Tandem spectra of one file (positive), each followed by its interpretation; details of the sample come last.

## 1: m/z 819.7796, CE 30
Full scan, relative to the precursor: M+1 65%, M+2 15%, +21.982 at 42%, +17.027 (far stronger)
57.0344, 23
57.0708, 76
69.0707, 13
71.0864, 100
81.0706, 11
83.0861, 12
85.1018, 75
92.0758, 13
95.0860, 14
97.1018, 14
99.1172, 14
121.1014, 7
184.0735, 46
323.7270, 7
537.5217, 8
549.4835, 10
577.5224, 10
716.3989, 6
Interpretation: Small ions: 121.1014 C9H13+, 99.1172 C7H15+, 97.1018 C7H13+, 95.0860 C7H11+, 85.1018 C6H13+, 83.0861 C6H11+, 81.0706 C6H9+, 71.0864 C5H11+, 69.0707 C5H9+, 57.0708 C4H9+, 57.0344 C3H5O+. No formula scored well. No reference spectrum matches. Retention time: 12.1 min.

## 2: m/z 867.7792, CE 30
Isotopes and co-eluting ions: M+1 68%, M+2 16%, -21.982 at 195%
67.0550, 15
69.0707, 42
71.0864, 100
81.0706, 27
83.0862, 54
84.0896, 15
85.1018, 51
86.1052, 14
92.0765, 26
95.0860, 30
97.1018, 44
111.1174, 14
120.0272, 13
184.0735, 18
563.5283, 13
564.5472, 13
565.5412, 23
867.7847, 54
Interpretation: Ion formula probably C57H103O5+. Retention time: 12.1 min.
Assigned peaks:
  867.7847 C57H103O5+ precursor
  184.0735 C9H12O4+•
  111.1174 C8H15+
  97.1018 C7H13+
  95.0860 C7H11+
  85.1018 C6H13+
  83.0862 C6H11+
  81.0706 C6H9+
  71.0864 C5H11+
  69.0707 C5H9+
  67.0550 C5H7+

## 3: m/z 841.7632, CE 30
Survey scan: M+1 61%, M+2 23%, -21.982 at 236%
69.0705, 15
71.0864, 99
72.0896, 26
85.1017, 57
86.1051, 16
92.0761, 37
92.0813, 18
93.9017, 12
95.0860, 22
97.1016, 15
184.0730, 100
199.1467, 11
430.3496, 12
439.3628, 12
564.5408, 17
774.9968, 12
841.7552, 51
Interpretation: Small ions: 97.1016 C7H13+, 95.0860 C7H11+, 85.1017 C6H13+, 71.0864 C5H11+, 69.0705 C5H9+. No formula scored well. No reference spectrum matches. Retention time: 12.1 min.

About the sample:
Source: Homo sapiens
Instrument: Thermo Q Exactive Orbitrap
Study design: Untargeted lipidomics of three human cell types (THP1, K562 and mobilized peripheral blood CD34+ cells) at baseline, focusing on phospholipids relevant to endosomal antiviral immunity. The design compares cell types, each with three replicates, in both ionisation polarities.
Genotype: IFITM3 overexpression
Strain: THP1
Material: cultured cells
This injection: group: THP1 Oe-IFITM3; chromatography: Reversed phase; ACQUITY UPLC HSS T3 (150 x 2.1mm,1.8um)
Dataset: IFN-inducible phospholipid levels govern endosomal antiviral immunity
